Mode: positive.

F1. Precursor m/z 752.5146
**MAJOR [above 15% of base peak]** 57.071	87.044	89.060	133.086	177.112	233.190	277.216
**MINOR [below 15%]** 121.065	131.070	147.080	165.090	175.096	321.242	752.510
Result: Likely CC(C)(C)CC(C)(C)c1ccc(OCCOCCOCCOCCOCCOCCOCCOCCOCCOCCOCCOCCO)cc1 (C38H70O13, [M+NH4]+). Class: Benzene and substituted derivatives. It comes off at 485 s.
Possible structures for C38H70O13 [M+NH4]+ (probability): 0.74 CC(C)(C)CC(C)(C)c1ccc(OCCOCCOCCOCCOCCOCCOCCOCCOCCOCCOCCOCCO)cc1; 0.04 CCCCCCCCc1ccc(OCCOCCOCCOCCOCCOCCOCCOCCOCCOCCOCCOCCO)cc1; 0.22 none of these
Assigned peaks: 57.071 = C4H9+ (*C(C)(C)C); 87.044 = C4H7O2+; 89.060 = C4H9O2+ (*CCOCCO); 121.065 = C8H9O+; 131.070 = C6H11O3+; 133.086 = C6H13O3+ (*CCOCCOCCO); 147.080 = C10H11O+; 165.090 = C10H13O2+; 175.096 = C8H15O4+; 177.112 = C8H17O4+ (*CCOCCOCCOCCO); 233.190 = C16H25O+ (*CCOc1ccc(C(C)(C)CC(C)(C)C)cc1); 277.216 = C18H29O2+ (*CCOCCOc1ccc(C(C)(C)CC(C)(C)C)cc1); 321.242 = C20H33O3+ (*CCOCCOCCOc1ccc(C(C)(C)CC(C)(C)C)cc1); 752.510 = C38H74NO13+ precursor

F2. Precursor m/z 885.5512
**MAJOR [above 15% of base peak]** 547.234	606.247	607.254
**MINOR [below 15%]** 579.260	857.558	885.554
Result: [M+H]+ of C55H72N4O6; a weak lead is Pheophytin-b, C=Cc1c(C)c2cc3nc(c4c5[nH]c(cc6nc(cc1[nH]2)C(C=O)=C6CC)c(C)c5C(=O)C4C(=O)OC)C(CCC(=O)OCC=C(C)CCCC(C)CCCC(C)CCCC(C)C)C3C or something close to it. Class: Tetrapyrroles and derivatives. It comes off at 454 s.
Possible structures for C55H72N4O6 [M+H]+ (probability): 0.67 Pheophytin-b, C=Cc1c(C)c2cc3nc(c4c5[nH]c(cc6nc(cc1[nH]2)C(C=O)=C6CC)c(C)c5C(=O)C4C(=O)OC)C(CCC(=O)OCC=C(C)CCCC(C)CCCC(C)CCCC(C)C)C3C; 0.33 none of these
Assigned peaks: 547.234 = C33H31N4O4+; 579.260 = C34H35N4O5+; 606.247 = C35H34N4O6+•; 607.254 = C35H35N4O6+; 857.558 = C54H73N4O5+ (loss of CO); 885.554 = C55H73N4O6+ precursor

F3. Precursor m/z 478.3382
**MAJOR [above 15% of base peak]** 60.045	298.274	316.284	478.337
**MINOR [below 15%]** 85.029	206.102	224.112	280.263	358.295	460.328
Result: A weak lead: HexCer 18:0;O2, C24H47NO8, [M+H]+. It comes off at 386 s.
Assigned peaks: 60.045 = C2H6NO+; 85.029 = C4H5O2+; 206.102 = C8H16NO5+; 224.112 = C8H18NO6+; 280.263 = C18H34NO+; 298.274 = C18H36NO2+; 316.284 = C18H38NO3+; 358.295 = C20H40NO4+; 460.328 = C24H46NO7+ (loss of H2O); 478.337 = C24H48NO8+ precursor

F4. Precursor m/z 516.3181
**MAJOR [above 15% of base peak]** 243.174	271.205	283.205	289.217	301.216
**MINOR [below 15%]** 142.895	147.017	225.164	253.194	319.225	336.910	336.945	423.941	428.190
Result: Ion formula probably C26H46NO9+. It comes off at 316 s.
Assigned peaks: 225.164 = C17H21+; 243.174 = C17H23O+; 253.194 = C19H25+; 271.205 = C19H27O+; 283.205 = C20H27O+; 289.217 = C19H29O2+

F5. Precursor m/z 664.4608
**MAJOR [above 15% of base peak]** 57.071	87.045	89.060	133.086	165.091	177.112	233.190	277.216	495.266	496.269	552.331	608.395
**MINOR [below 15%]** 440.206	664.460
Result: [M+NH4]+ of C34H62O11; best candidate, uncertain: Oxtoxynol-10, CC(C)(C)CC(C)(C)c1ccc(OCCOCCOCCOCCOCCOCCOCCOCCOCCOCCO)cc1. It comes off at 488 s.
Possible structures for C34H62O11 [M+NH4]+ (probability): 0.52 Oxtoxynol-10, CC(C)(C)CC(C)(C)c1ccc(OCCOCCOCCOCCOCCOCCOCCOCCOCCOCCO)cc1; 0.03 CCCCCCCCc1ccccc1OCCOCCOCCOCCOCCOCCOCCOCCOCCOCCO; 0.03 CCCCCC(C)(C)c1ccc(OCCOCCOCCOCCOCCOCCOCCOCCOCCOCCO)cc1; 0.42 none of these
Assigned peaks: 57.071 = C4H9+; 87.045 = C4H7O2+; 89.060 = C4H9O2+; 133.086 = C6H13O3+; 165.091 = C10H13O2+; 177.112 = C8H17O4+; 233.190 = C16H25O+; 277.216 = C18H29O2+; 664.460 = C34H66NO11+ precursor

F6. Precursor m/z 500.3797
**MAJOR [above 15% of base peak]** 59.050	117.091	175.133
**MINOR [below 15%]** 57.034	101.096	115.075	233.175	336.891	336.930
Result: Likely PPG (8), CC(O)COC(C)COC(C)COC(C)COC(C)COC(C)COC(C)COC(C)CO (C24H50O9, [M+NH4]+). Class: Organooxygen compounds. It comes off at 398 s.
Possible structures for C24H50O9 [M+NH4]+ (probability): 0.72 PPG (8), CC(O)COC(C)COC(C)COC(C)COC(C)COC(C)COC(C)COC(C)CO; 0.06 CC(O)COC(C)COC(C)COC(C)COCC(C)OCC(C)OCC(C)OCC(C)O; 0.22 none of these
Assigned peaks: 57.034 = C3H5O+; 59.050 = C3H7O+; 101.096 = C6H13O+; 115.075 = C6H11O2+; 117.091 = C6H13O2+; 175.133 = C9H19O3+; 233.175 = C12H25O4+

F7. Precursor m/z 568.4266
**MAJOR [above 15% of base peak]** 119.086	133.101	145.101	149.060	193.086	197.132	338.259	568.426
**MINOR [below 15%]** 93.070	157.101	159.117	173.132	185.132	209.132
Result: Small ions: 159.117 C12H15+, 157.101 C12H13+, 145.101 C11H13+, 133.101 C10H13+, 119.086 C9H11+, 93.070 C7H9+. It comes off at 476 s.

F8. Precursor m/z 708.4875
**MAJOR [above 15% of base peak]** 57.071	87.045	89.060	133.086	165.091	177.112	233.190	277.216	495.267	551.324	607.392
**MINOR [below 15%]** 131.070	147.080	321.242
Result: Likely Octoxynol-11, CC(C)(C)CC(C)(C)c1ccc(OCCOCCOCCOCCOCCOCCOCCOCCOCCOCCOCCO)cc1 (C36H66O12, [M+NH4]+). Class: Benzene and substituted derivatives. It comes off at 487 s.
Possible structures for C36H66O12 [M+NH4]+ (probability): 0.73 Octoxynol-11, CC(C)(C)CC(C)(C)c1ccc(OCCOCCOCCOCCOCCOCCOCCOCCOCCOCCOCCO)cc1; 0.03 CCCCCCCCc1ccc(OCCOCCOCCOCCOCCOCCOCCOCCOCCOCCOCCO)cc1; 0.24 none of these
Assigned peaks: 57.071 = C4H9+ (*C(C)(C)C); 87.045 = C4H7O2+; 89.060 = C4H9O2+ (*CCOCCO); 131.070 = C6H11O3+; 133.086 = C6H13O3+ (*CCOCCOCCO); 147.080 = C10H11O+; 165.091 = C10H13O2+; 177.112 = C8H17O4+ (*CCOCCOCCOCCO); 233.190 = C16H25O+ (*CCOc1ccc(C(C)(C)CC(C)(C)C)cc1); 277.216 = C18H29O2+ (*CCOCCOc1ccc(C(C)(C)CC(C)(C)C)cc1); 321.242 = C20H33O3+ (*CCOCCOCCOc1ccc(C(C)(C)CC(C)(C)C)cc1)

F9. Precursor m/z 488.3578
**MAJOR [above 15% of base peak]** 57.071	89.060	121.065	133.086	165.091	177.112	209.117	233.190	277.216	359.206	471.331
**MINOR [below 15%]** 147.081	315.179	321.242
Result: Likely CC(C)(C)CC(C)(C)c1ccc(OCCOCCOCCOCCOCCOCCO)cc1 (C26H46O7, [M+NH4]+). Class: Benzene and substituted derivatives. It comes off at 492 s.
Possible structures for C26H46O7 [M+NH4]+ (probability): 0.78 CC(C)(C)CC(C)(C)c1ccc(OCCOCCOCCOCCOCCOCCO)cc1; 0.22 none of these
Assigned peaks: 57.071 = C4H9+ (*C(C)(C)C); 121.065 = C8H9O+; 147.081 = C10H11O+; 165.091 = C10H13O2+; 209.117 = C12H17O3+; 233.190 = C16H25O+ (*CCOc1ccc(C(C)(C)CC(C)(C)C)cc1); 315.179 = C16H27O6+; 359.206 = C18H31O7+ (*c1ccc(OCCOCCOCCOCCOCCOCCO)cc1); 471.331 = C26H47O7+ (loss of NH3)

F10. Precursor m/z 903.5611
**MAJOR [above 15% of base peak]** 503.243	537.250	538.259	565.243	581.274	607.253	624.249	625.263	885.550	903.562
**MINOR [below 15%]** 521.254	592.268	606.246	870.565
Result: Ion formula probably C55H75N4O7+. It comes off at 487 s.
Assigned peaks: 537.250 = C32H33N4O4+; 538.259 = C34H36NO5+; 565.243 = C33H33N4O5+; 581.274 = C34H37N4O5+; 592.268 = C37H38NO6+; 606.246 = C35H34N4O6+•; 607.253 = C35H35N4O6+; 885.550 = C55H73N4O6+ (loss of H2O); 903.562 = C55H75N4O7+ precursor

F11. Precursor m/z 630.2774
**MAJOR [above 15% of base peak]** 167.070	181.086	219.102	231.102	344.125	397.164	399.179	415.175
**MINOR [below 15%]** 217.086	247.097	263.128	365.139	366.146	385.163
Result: Ion C29H44NO14+, likely [M+NH4]+ of C29H40O14; structure open. It comes off at 277 s.
Assigned peaks: 167.070 = C9H11O3+; 181.086 = C10H13O3+; 217.086 = C13H13O3+; 219.102 = C13H15O3+; 231.102 = C14H15O3+; 247.097 = C14H15O4+; 263.128 = C15H19O4+; 344.125 = C19H20O6+•

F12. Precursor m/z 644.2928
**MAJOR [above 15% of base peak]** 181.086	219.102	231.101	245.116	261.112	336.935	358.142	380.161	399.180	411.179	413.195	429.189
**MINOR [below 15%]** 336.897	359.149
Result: Formula candidates: C34H43N3NaO8+ (92% of fragment height). It comes off at 308 s.

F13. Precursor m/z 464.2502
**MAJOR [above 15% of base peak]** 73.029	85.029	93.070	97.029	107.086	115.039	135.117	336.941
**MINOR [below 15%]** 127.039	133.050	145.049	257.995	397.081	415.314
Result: [M+NH4]+ of C21H34O10; a weak lead is CC1(C)C2CC=C(COC3OC(COC4OCC(O)C(O)C4O)C(O)C(O)C3O)C1C2 or something close to it. Class: Prenol lipids. It comes off at 318 s.
Assigned peaks: 73.029 = C3H5O2+; 85.029 = C4H5O2+; 93.070 = C7H9+; 97.029 = C5H5O2+; 107.086 = C8H11+; 115.039 = C5H7O3+; 127.039 = C6H7O3+; 133.050 = C5H9O4+; 135.117 = C10H15+; 145.049 = C6H9O4+

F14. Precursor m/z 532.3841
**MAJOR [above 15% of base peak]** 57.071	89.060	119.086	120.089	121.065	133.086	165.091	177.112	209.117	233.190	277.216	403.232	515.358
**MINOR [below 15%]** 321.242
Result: Likely CC(C)(C)CC(C)(C)c1ccc(OCCOCCOCCOCCOCCOCCOCCO)cc1 (C28H50O8, [M+NH4]+). Class: Benzene and substituted derivatives. It comes off at 491 s.
Possible structures for C28H50O8 [M+NH4]+ (probability): 0.78 CC(C)(C)CC(C)(C)c1ccc(OCCOCCOCCOCCOCCOCCOCCO)cc1; 0.22 none of these
Assigned peaks: 57.071 = C4H9+ (*C(C)(C)C); 119.086 = C9H11+; 121.065 = C8H9O+; 165.091 = C10H13O2+; 209.117 = C12H17O3+; 233.190 = C16H25O+ (*CCOc1ccc(C(C)(C)CC(C)(C)C)cc1); 277.216 = C18H29O2+ (*CCOCCOc1ccc(C(C)(C)CC(C)(C)C)cc1); 403.232 = C20H35O8+ (*c1ccc(OCCOCCOCCOCCOCCOCCOCCO)cc1); 515.358 = C28H51O8+ (loss of NH3)

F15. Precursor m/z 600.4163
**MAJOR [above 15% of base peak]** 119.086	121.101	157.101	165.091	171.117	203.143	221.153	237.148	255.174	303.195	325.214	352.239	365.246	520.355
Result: Small ions: 171.117 C13H15+, 157.101 C12H13+, 121.101 C9H13+, 119.086 C9H11+. It comes off at 486 s.

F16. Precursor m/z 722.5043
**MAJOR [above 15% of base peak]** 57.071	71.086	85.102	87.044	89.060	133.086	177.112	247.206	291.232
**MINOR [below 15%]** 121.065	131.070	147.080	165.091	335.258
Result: [M+NH4]+ of C37H68O12; a weak lead is CCCCCCCCCc1ccc(OCCOCCOCCOCCOCCOCCOCCOCCOCCOCCOCCO)cc1 or something close to it. Class: Phenol ethers. It comes off at 506 s.
Possible structures for C37H68O12 [M+NH4]+ (probability): 0.37 CCCCCCCCCc1ccc(OCCOCCOCCOCCOCCOCCOCCOCCOCCOCCOCCO)cc1; 0.11 CCCCCCC(C)(C)c1ccc(OCCOCCOCCOCCOCCOCCOCCOCCOCCOCCOCCO)cc1; 0.06 CCC(C)CCC(CC)c1ccc(OCCOCCOCCOCCOCCOCCOCCOCCOCCOCCOCCO)cc1; 0.46 none of these
Assigned peaks: 57.071 = C4H9+; 71.086 = C5H11+; 85.102 = C6H13+; 87.044 = C4H7O2+; 89.060 = C4H9O2+; 121.065 = C8H9O+; 131.070 = C6H11O3+; 133.086 = C6H13O3+; 147.080 = C10H11O+; 165.091 = C10H13O2+; 177.112 = C8H17O4+; 247.206 = C17H27O+; 291.232 = C19H31O2+; 335.258 = C21H35O3+

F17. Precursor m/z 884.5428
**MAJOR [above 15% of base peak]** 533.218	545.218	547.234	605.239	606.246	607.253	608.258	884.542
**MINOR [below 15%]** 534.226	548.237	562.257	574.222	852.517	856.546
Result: Mass differences fit CO to 856.546, CH4O to 852.517. It comes off at 461 s.

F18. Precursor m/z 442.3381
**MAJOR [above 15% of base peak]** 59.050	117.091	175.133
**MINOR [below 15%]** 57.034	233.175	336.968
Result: Likely PPG (7), CC(O)COC(C)COC(C)COC(C)COC(C)COC(C)COC(C)CO (C21H44O8, [M+NH4]+). Class: Organooxygen compounds. It comes off at 371 s.
Possible structures for C21H44O8 [M+NH4]+ (probability): 0.85 PPG (7), CC(O)COC(C)COC(C)COC(C)COC(C)COC(C)COC(C)CO; 0.03 CC(O)COCC(C)OCC(C)OCC(C)OCC(C)OCC(C)OCC(C)O; 0.12 none of these
Assigned peaks: 57.034 = C3H5O+; 59.050 = C3H7O+; 117.091 = C6H13O2+; 175.133 = C9H19O3+; 233.175 = C12H25O4+

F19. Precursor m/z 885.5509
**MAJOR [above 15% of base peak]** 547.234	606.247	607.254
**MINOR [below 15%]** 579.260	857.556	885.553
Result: [M+H]+ of C55H72N4O6; a weak lead is Pheophytin-b, C=Cc1c(C)c2cc3nc(c4c5[nH]c(cc6nc(cc1[nH]2)C(C=O)=C6CC)c(C)c5C(=O)C4C(=O)OC)C(CCC(=O)OCC=C(C)CCCC(C)CCCC(C)CCCC(C)C)C3C or something close to it. Class: Tetrapyrroles and derivatives. It comes off at 498 s.
Possible structures for C55H72N4O6 [M+H]+ (probability): 0.67 Pheophytin-b, C=Cc1c(C)c2cc3nc(c4c5[nH]c(cc6nc(cc1[nH]2)C(C=O)=C6CC)c(C)c5C(=O)C4C(=O)OC)C(CCC(=O)OCC=C(C)CCCC(C)CCCC(C)CCCC(C)C)C3C; 0.33 none of these
Assigned peaks: 547.234 = C33H31N4O4+; 579.260 = C34H35N4O5+; 606.247 = C35H34N4O6+•; 607.254 = C35H35N4O6+; 857.556 = C54H73N4O5+ (loss of CO); 885.553 = C55H73N4O6+ precursor

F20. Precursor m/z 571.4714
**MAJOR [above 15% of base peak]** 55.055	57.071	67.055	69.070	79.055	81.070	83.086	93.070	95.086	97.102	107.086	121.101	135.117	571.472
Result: Ion formula probably C37H63O4+. It comes off at 479 s.
Assigned peaks: 55.055 = C4H7+; 57.071 = C4H9+; 67.055 = C5H7+; 69.070 = C5H9+; 79.055 = C6H7+; 81.070 = C6H9+; 83.086 = C6H11+; 93.070 = C7H9+; 95.086 = C7H11+; 97.102 = C7H13+; 107.086 = C8H11+; 121.101 = C9H13+; 135.117 = C10H15+; 571.472 = C37H63O4+ precursor

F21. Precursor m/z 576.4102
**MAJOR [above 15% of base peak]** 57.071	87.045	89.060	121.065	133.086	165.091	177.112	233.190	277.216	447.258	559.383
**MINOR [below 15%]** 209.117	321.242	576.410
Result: [M+NH4]+ of C30H54O9; best candidate, uncertain: Anapoe-X-114, CC(C)(C)CC(C)(C)c1ccc(OCCOCCOCCOCCOCCOCCOCCOCCO)cc1. It comes off at 490 s.
Possible structures for C30H54O9 [M+NH4]+ (probability): 0.54 Anapoe-X-114, CC(C)(C)CC(C)(C)c1ccc(OCCOCCOCCOCCOCCOCCOCCOCCO)cc1; 0.11 CCCCCCCCc1ccc(OCCOCCOCCOCCOCCOCCOCCOCCO)cc1; 0.35 none of these
Assigned peaks: 57.071 = C4H9+; 87.045 = C4H7O2+; 89.060 = C4H9O2+; 121.065 = C8H9O+; 133.086 = C6H13O3+; 165.091 = C10H13O2+; 177.112 = C8H17O4+; 209.117 = C12H17O3+; 233.190 = C16H25O+; 277.216 = C18H29O2+; 447.258 = C22H39O9+; 559.383 = C30H55O9+ (loss of NH3); 576.410 = C30H58NO9+ precursor

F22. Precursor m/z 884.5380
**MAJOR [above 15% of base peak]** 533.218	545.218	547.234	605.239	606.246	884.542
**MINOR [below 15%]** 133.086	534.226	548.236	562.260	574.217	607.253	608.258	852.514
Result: Ion formula probably C55H71N4O6+. What was isolated is the M+1 isotope of that ion. It comes off at 482 s.

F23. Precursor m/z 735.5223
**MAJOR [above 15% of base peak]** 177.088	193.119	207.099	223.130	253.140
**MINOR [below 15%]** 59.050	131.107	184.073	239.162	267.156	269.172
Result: Formula candidates: C37H76NaO12+ (92% of fragment height). If right, neutral C37H76O12, [M+Na]+. Assuming C37H76NaO12+: fragment formulas: 269.172 C13H26NaO4+, 239.162 C12H24NaO3+, 131.107 C7H15O2+, 59.050 C3H7O+. It comes off at 471 s.

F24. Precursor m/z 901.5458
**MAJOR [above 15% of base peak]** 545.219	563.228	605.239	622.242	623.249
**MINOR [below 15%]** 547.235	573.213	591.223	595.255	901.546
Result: [M+H]+ of C55H72N4O7; a weak lead is C=CC1=C(C)C2=NC1=CC1=NC(=C(CC)C1=CO)C=c1[nH]c3c(c1C)C(=O)C(O)(C(=O)OC)C=3C1=NC(=C2)C(C)C1CCC(=O)OCC=C(C)CCCC(C)CCCC(C)CCCC(C)C or something close to it. It comes off at 465 s.
Possible structures for C55H72N4O7 [M+H]+ (probability): 0.50 C=CC1=C(C)C2=NC1=CC1=NC(=C(CC)C1=CO)C=c1[nH]c3c(c1C)C(=O)C(O)(C(=O)OC)C=3C1=NC(=C2)C(C)C1CCC(=O)OCC=C(C)CCCC(C)CCCC(C)CCCC(C)C; 0.50 none of these
Assigned peaks: 545.219 = C33H29N4O4+; 547.235 = C33H31N4O4+; 563.228 = C33H31N4O5+; 573.213 = C34H29N4O5+; 591.223 = C34H31N4O6+; 595.255 = C34H35N4O6+; 605.239 = C35H33N4O6+; 622.242 = C35H34N4O7+•; 623.249 = C35H35N4O7+; 901.546 = C55H73N4O7+ precursor

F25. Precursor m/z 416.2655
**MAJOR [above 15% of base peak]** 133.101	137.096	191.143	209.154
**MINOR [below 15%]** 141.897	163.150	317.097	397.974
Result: Ion C21H38NO7+, likely [M+NH4]+ of C21H34O7; structure open. It comes off at 288 s.
Assigned peaks: 133.101 = C10H13+; 137.096 = C9H13O+; 191.143 = C13H19O+; 209.154 = C13H21O2+

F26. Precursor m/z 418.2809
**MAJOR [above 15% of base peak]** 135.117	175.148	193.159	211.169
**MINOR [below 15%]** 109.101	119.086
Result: Ion C21H40NO7+, likely [M+NH4]+ of C21H36O7; structure open. It comes off at 288 s.
Assigned peaks: 109.101 = C8H13+; 119.086 = C9H11+; 135.117 = C10H15+; 175.148 = C13H19+; 193.159 = C13H21O+; 211.169 = C13H23O2+

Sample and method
Source: Areca catechu
Acquired on: Orbitrap Fusion
This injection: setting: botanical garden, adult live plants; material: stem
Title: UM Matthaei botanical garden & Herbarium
